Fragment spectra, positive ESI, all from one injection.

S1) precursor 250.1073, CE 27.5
70.066 <11.7>[C4H8N+ (loss of C9H8O4)] 84.045 <23.1>[C4H6NO+ (loss of C9H10O3)] 86.060 <13.4>[C4H8NO+ (loss of C9H8O3)] 97.029 <9.2>[C5H5O2+ (loss of C8H11NO2)] 100.076 <22.1>[C5H10NO+ (loss of C8H6O3)] 111.044 <8.7>[C6H7O2+ (loss of C7H9NO2)] 114.055 <15.6>[C5H8NO2+ (loss of C8H8O2)] 137.060 <17.0>[C8H9O2+ (loss of C5H7NO2)] 150.078 <24.0> 151.075 <12.2>[C9H11O2+ (loss of C4H5NO2)] 222.112 <17.7> 232.097 <17.5>[C13H14NO3+ (loss of H2O)] 232.118 <23.3> 250.107 <100.0>[C13H16NO4+ precursor]
Tentative composition C13H16NO4+. Confidence 0.84.
Structure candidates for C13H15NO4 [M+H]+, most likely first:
10% 4-(2-morpholin-4-yl-2-oxoethoxy)benzaldehyde, O=Cc1ccc(OCC(=O)N2CCOCC2)cc1
90% other

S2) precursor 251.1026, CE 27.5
83.061 <8.3>[C4H7N2+ (loss of C8H8O4)] 84.045 <15.5>[C4H6NO+ (loss of C8H9NO3)] 84.081 <6.3>[C5H10N+ (loss of C7H5NO4)] 86.097 <5.6> 95.050 <10.3>[C6H7O+ (loss of C6H8N2O3)] 98.984 <17.5> 105.034 <100.0>[C7H5O+ (loss of C5H10N2O3)] 122.060 <12.3>[C7H8NO+ (loss of C5H7NO3)] 129.066 <8.0>[C5H9N2O2+ (loss of C7H6O2)]
[M+H]+ of C12H14N2O4; best candidate, uncertain: 5-amino-2-benzamido-5-oxopentanoic acid, NC(=O)CCC(NC(=O)c1ccccc1)C(=O)O. Class: Carboxylic acids and derivatives. Confidence 0.69.
Structure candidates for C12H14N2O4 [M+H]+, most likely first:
69% 5-amino-2-benzamido-5-oxopentanoic acid, NC(=O)CCC(NC(=O)c1ccccc1)C(=O)O
31% other

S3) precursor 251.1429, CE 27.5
91.055 <24.8>[C7H7+ (loss of C11H12O)] 103.055 <5.4>[C8H7+ (loss of C10H12O)] 105.070 <100.0>[C8H9+ (loss of C10H10O)] 117.070 <6.9>[C9H9+ (loss of C9H10O)] 129.070 <8.9>[C10H9+ (loss of C8H10O)] 131.049 <26.7>[C9H7O+ (loss of C9H12)] 131.085 <9.0>[C10H11+ (loss of C8H8O)] 145.065 <17.6>[C10H9O+ (loss of C8H10)] 145.101 <7.4>[C11H13+ (loss of C7H6O)] 146.073 <32.1>[C10H10O+•] 233.132 <9.9>[C18H17+ (loss of H2O)] 251.143 <29.6>[C18H19O+ precursor]
Ion C18H19O+, likely [M+H]+ of C18H18O; structure open. Confidence 0.71.

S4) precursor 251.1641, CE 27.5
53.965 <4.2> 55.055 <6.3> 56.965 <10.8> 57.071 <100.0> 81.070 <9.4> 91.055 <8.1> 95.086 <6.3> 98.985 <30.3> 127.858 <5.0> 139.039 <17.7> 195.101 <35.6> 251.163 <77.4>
Losses from the precursor: C4H8 to 195.101. Fragments with one fitting formula: 139.039 C7H7O3+, 95.086 C7H11+, 91.055 C7H7+, 81.070 C6H9+, 55.055 C4H7+.

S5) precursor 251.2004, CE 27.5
55.055 <45.4>[C4H7+ (loss of C12H20O2)] 57.071 <62.2>[C4H9+ (loss of C12H18O2)] 67.055 <30.8>[C5H7+ (loss of C11H20O2)] 69.071 <55.2>[C5H9+ (loss of C11H18O2)] 71.086 <27.2>[C5H11+ (loss of C11H16O2)] 81.071 <60.8>[C6H9+ (loss of C10H18O2)] 93.070 <45.5>[C7H9+ (loss of C9H18O2)] 95.086 <60.5>[C7H11+ (loss of C9H16O2)] 98.985 <100.0> 105.071 <27.2>[C8H9+ (loss of C8H18O2)] 109.101 <24.6>[C8H13+ (loss of C8H14O2)] 121.101 <26.6>[C9H13+ (loss of C7H14O2)] 125.060 <29.6>[C7H9O2+ (loss of C9H18)] 251.201 <37.2>[C16H27O2+ precursor]
Ion C16H27O2+, likely [M+H]+ of C16H26O2; structure open. Confidence 0.70.

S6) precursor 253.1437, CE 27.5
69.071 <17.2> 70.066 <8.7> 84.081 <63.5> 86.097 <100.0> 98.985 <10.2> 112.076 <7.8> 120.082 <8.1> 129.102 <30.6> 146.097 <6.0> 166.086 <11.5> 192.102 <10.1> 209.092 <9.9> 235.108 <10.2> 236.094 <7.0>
Fragments with one fitting formula: 146.097 C10H12N+, 129.102 C6H13N2O+, 120.082 C8H10N+, 86.097 C5H12N+, 84.081 C5H10N+. Commonly read as 86.097 (leucine or isoleucine immonium), 84.081 (lysine or pipecolate immonium), though other structures fit.

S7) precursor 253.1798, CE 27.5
56.965 <5.2> 57.071 <100.0>[C4H9+ (loss of C11H16O3)] 67.055 <5.1>[C5H7+ (loss of C10H18O3)] 69.034 <4.5>[C4H5O+ (loss of C11H20O2)] 69.071 <4.5>[C5H9+ (loss of C10H16O3)] 83.086 <6.9>[C6H11+ (loss of C9H14O3)] 91.055 <6.2>[C7H7+ (loss of C8H18O3)] 95.050 <18.6>[C6H7O+ (loss of C9H18O2)] 95.086 <8.2>[C7H11+ (loss of C8H14O3)] 98.985 <14.9> 113.060 <7.2>[C6H9O2+ (loss of C9H16O)] 179.107 <8.8>[C11H15O2+ (loss of C4H10O)] 197.117 <88.3>[C11H17O3+ (loss of C4H8)] 253.180 <47.8>[C15H25O3+ precursor]
Ion C15H25O3+, likely [M+H]+ of C15H24O3; structure open. Confidence 0.85.

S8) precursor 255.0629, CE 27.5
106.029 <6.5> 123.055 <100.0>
Fragments with one fitting formula: 123.055 C6H7N2O+. Candidate ion formulas, none certain: C11H7N6O2+, score 0.25.

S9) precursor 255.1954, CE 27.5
55.055 <6.8>[C4H7+] 56.965 <11.0> 57.071 <34.7>[C4H9+ (loss of C11H18O3)] 69.071 <8.0>[C5H9+ (loss of C10H18O3)] 83.086 <19.3>[C6H11+ (loss of C9H16O3)] 93.070 <9.9>[C7H9+ (loss of C8H18O3)] 95.086 <14.3>[C7H11+ (loss of C8H16O3)] 107.086 <14.7>[C8H11+ (loss of C7H16O3)] 109.101 <15.1>[C8H13+ (loss of C7H14O3)] 120.081 <7.7> 121.101 <10.8>[C9H13+ (loss of C6H14O3)] 135.117 <12.8>[C10H15+ (loss of C5H12O3)] 181.122 <100.0>[C11H17O2+ (loss of C4H10O)] 237.185 <23.1>[C15H25O2+ (loss of H2O)]
Ion C15H27O3+, likely [M+H]+ of C15H26O3; structure open. Confidence 0.88.

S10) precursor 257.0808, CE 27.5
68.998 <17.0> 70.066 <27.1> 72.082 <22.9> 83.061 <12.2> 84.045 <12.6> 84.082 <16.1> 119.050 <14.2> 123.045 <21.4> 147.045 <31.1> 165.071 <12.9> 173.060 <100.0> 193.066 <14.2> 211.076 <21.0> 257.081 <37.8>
Losses from the precursor: CH2O2 to 211.076, CH2O2 + H2O to 193.066. Fragments with one fitting formula: 165.071 C13H9+, 83.061 C4H7N2+.

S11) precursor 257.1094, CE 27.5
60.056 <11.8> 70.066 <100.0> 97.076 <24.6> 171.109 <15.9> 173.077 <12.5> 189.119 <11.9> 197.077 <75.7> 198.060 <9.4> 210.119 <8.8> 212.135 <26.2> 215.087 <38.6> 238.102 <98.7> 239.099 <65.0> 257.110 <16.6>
Losses from the precursor: H2O to 239.099, C3H2O3 to 171.109. Fragments with one fitting formula: 97.076 C5H9N2+.

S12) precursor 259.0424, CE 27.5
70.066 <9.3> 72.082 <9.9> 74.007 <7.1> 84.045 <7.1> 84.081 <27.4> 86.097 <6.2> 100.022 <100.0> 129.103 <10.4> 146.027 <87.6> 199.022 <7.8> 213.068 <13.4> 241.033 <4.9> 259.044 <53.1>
Candidate ion formulas, none certain: C6H15N2O5S2+, score 0.18.

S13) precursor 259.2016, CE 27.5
56.965 <6.3> 86.097 <100.0>[C5H12N+ (loss of C8H15NO3)] 107.050 <4.0>[C7H7O+ (loss of C6H20N2O2)] 146.118 <25.0>[C7H16NO2+ (loss of C6H11NO)] 259.201 <4.6>[C13H27N2O3+ precursor]
Tentatively Leu-leu-ome, COC(=O)C(CC(C)C)NC(=O)C(N)CC(C)C or a related isomer (C13H26N2O3, [M+H]+). Class: Carboxylic acids and derivatives. Confidence 0.52.
Structure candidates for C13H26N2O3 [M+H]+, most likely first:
52% Leu-leu-ome, COC(=O)C(CC(C)C)NC(=O)C(N)CC(C)C
48% other

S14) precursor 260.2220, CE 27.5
56.050 <17.4>[C3H6N+] 56.966 <34.4> 57.071 <16.0>[C4H9+] 74.061 <41.1>[C3H8NO+ (loss of C11H22O2)] 88.076 <87.4>[C4H10NO+ (loss of C10H20O2)] 172.943 <11.5> 190.954 <11.5> 195.958 <15.2> 213.969 <19.1> 214.216 <38.4>[C13H28NO+ (loss of CH2O2)] 218.973 <26.4> 236.984 <15.1> 242.211 <7.4> 260.222 <100.0>[C14H30NO3+ precursor]
Ion C14H30NO3+, likely [M+H]+ of C14H29NO3; structure open. Class: Carboxylic acids and derivatives. Confidence 0.89.
Structure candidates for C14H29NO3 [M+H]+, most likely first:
15% CCCCCCCCCCN(CCO)CC(=O)O (in silico)
85% other

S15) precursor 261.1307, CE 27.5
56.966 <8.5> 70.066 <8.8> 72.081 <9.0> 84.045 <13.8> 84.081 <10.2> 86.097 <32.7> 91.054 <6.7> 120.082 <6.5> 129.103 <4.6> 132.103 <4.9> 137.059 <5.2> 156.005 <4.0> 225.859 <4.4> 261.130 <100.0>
Fragments with one fitting formula: 91.054 C7H7+. Commonly read as 91.054 (benzyl or tropylium), though other structures fit.

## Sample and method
Source given for the study: Marchantia polymorpha
MS platform: Q Exactive
Dataset: Reference metabolome of Marchantia polymorpha, several tissues, redundant spectra removed
